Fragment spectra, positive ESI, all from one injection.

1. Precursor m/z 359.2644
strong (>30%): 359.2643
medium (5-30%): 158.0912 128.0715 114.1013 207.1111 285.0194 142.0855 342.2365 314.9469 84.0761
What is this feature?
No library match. No confident formula. Neutral losses: NH3 to 342.2365. Observed at 150 s.

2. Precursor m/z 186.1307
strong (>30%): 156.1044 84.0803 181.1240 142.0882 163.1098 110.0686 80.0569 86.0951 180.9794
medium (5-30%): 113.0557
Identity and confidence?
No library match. No confident formula. Observed at 148 s.

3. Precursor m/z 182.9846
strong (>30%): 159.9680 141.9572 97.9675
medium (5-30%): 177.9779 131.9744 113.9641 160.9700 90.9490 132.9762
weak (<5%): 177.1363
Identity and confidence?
Reads as inorganic or metal-containing ion. Observed at 66 s.

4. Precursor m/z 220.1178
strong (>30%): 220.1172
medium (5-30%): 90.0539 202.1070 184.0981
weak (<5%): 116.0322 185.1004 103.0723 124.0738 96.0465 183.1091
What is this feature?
Composition C9H18NO5+; not identified further. A better scan would help confirm this. Observed at 103 s.

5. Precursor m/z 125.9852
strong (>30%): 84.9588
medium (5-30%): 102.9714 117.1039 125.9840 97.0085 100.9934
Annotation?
Probably not a sample metabolite as such: calcium adduct ion, CaC3H4NO2+. A better scan would help confirm this. Observed at 32 s.

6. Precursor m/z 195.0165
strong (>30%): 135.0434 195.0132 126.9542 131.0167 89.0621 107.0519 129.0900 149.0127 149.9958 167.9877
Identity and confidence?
Reads as inorganic or metal-containing ion. A better scan would help confirm this. Observed at 88 s.

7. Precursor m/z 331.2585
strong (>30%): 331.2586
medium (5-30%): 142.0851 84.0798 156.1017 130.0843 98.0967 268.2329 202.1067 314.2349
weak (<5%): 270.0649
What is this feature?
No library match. Ranked ion formulas (unconfirmed): C17H35N2O4+, score 0.87. The first would be C17H34N2O4 as [M+H]+. Observed at 147 s.

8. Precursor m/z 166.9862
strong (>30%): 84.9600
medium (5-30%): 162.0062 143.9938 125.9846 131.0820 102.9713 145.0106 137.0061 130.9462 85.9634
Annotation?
Reads as inorganic or metal-containing ion. Observed at 88 s.

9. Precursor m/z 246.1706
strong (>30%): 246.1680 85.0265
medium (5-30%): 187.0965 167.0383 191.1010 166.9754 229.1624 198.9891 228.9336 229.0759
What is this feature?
Composition C12H24NO4+; not identified further. Observed at 119 s.

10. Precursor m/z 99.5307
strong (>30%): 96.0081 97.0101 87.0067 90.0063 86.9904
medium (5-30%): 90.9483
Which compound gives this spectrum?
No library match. No confident formula. Observed at 99 s.

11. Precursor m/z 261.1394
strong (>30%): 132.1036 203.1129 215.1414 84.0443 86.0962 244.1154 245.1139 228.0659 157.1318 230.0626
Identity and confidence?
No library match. No confident formula. Observed at 113 s.

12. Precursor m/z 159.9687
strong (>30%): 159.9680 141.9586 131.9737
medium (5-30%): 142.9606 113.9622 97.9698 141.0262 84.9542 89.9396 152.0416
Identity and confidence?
Reads as inorganic or metal-containing ion. A better scan would help confirm this. Observed at 47 s.

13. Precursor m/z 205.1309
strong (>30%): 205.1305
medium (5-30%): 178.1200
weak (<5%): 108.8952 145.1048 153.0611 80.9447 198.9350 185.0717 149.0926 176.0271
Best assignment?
Composition C10H18N2NaO+; not identified further. Another ion of the same compound would help confirm this. Observed at 154 s.

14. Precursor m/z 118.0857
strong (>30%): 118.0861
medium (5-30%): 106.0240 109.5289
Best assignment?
Best ion formula, uncertain: C5H12NO2+. A better scan would help confirm this. Observed at 134 s.

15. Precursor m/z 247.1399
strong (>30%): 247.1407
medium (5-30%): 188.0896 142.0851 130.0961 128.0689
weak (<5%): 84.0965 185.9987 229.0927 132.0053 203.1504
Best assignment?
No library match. No confident formula. Neutral losses: CO2 to 203.1504. Observed at 148 s.

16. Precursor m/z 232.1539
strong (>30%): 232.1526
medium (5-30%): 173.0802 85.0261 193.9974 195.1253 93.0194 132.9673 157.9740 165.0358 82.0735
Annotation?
Best ion formula, uncertain: C11H22NO4+. Observed at 105 s.

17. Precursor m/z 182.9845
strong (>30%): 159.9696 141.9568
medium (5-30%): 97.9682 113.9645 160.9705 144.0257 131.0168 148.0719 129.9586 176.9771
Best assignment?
Reads as inorganic or metal-containing ion. A better scan would help confirm this. Observed at 115 s.

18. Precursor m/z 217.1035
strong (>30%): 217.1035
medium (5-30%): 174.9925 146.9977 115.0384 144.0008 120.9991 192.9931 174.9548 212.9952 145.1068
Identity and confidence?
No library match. No confident formula. Observed at 28 s.

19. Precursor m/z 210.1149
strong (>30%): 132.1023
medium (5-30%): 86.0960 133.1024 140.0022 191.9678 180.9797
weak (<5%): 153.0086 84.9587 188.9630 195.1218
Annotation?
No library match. No confident formula. Observed at 32 s.

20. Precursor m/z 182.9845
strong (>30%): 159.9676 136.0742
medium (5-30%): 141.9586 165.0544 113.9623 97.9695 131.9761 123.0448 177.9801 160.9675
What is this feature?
Reads as inorganic or metal-containing ion. Observed at 34 s.

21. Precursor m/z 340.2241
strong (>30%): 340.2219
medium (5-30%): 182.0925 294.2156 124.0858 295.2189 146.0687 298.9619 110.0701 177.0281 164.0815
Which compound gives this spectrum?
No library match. Ranked ion formulas (unconfirmed): C17H30N3O4+, score 0.18. Observed at 147 s.

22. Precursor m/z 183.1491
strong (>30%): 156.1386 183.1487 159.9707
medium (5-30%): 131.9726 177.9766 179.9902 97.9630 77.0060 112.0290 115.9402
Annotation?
Best ion formula, uncertain: C10H19N2O+. Observed at 156 s.

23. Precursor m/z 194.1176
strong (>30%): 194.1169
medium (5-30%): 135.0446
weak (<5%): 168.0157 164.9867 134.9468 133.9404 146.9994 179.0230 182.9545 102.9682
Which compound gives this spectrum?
Likely formula C11H15NO2 ([M+H]+, ion C11H16NO2+). Observed at 96 s.

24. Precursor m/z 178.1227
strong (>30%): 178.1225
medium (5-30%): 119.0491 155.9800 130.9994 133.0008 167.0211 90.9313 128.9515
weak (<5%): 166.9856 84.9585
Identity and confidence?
Best ion formula, uncertain: C11H16NO+. Observed at 96 s.

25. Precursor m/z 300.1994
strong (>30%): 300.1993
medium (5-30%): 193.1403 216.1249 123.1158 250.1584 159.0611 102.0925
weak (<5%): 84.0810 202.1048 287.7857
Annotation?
Best ion formula, uncertain: C12H30NO7+. The call may need more than this one scan. Observed at 125 s.

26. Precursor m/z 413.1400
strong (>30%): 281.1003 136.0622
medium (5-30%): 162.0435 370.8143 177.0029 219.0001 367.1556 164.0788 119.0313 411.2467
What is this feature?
Tentatively N6-Threonylcarbamoyladenosine, CC(O)C(NC(=O)Nc1ncnc2c1ncn2C1OC(CO)C(O)C1O)C(=O)O (C15H20N6O8, [M+H]+). Likely class: Purine nucleosides. Observed at 116 s.
Possible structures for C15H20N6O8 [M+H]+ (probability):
N6-Threonylcarbamoyladenosine, CC(O)C(NC(=O)Nc1ncnc2c1ncn2C1OC(CO)C(O)C1O)C(=O)O, p=60%
CC(O)C(NC(=O)Nc1ncnc2c1ncn2C1(CO)OCC(O)C1O)C(=O)O, p=5%
CC(O)C(NC(=O)Nc1ncnc2c1ncn2C1(O)COC(CO)C1O)C(=O)O, p=3%
other, p=32%

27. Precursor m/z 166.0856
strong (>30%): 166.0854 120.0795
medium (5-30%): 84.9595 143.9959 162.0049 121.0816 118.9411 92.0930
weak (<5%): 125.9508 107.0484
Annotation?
Tentatively Phenylalanine, NC(Cc1ccccc1)C(=O)O (C9H11NO2, [M+H]+). A better scan would help confirm this. Observed at 78 s.
Possible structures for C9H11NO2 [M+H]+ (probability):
Phenylalanine, NC(Cc1ccccc1)C(=O)O, p=69%
other, p=31%

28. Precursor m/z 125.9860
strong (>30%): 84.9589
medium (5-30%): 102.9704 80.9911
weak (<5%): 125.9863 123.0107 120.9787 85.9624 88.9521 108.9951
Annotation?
Probably not a sample metabolite as such: calcium adduct ion, CaC3H4NO2+. Observed at 65 s.

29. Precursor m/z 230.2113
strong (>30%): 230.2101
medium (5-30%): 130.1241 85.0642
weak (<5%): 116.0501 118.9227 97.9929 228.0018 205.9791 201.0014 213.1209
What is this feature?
Best ion formula, uncertain: C13H28NO2+. Observed at 113 s.

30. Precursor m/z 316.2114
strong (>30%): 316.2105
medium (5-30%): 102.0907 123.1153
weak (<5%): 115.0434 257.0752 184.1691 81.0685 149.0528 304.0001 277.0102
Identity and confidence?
Best ion formula, uncertain: C16H30NO5+. A better scan would help confirm this. Observed at 121 s.
Possible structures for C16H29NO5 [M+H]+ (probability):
COC(=O)CCC(=O)OCCN1C(C)(C)CC(O)CC1(C)C, p=26%
other, p=74%

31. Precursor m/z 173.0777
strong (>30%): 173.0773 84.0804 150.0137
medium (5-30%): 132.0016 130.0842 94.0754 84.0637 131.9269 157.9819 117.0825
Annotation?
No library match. No confident formula. Observed at 149 s.

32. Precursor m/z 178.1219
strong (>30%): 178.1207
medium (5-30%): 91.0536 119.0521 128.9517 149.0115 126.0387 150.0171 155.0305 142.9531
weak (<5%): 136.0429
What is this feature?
Best ion formula, uncertain: C11H16NO+. Observed at 124 s.

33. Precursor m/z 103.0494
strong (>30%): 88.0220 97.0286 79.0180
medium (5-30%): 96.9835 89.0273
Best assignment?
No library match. No confident formula. Observed at 125 s.

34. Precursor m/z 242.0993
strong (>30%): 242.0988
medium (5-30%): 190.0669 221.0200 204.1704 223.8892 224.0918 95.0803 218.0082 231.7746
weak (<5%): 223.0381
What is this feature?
Composition C9H17NNaO5+; not identified further. Another ion of the same compound would help confirm this. Observed at 102 s.

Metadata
Organism or sample type: Mus musculus
Acquired on: Bruker impact HD (Q-TOF)
Study design: Maternal and fetal metabolites of pregnant mice at embryonic day 16.5 were profiled by LC-MS.
Time: embryonic day 16.5
Title: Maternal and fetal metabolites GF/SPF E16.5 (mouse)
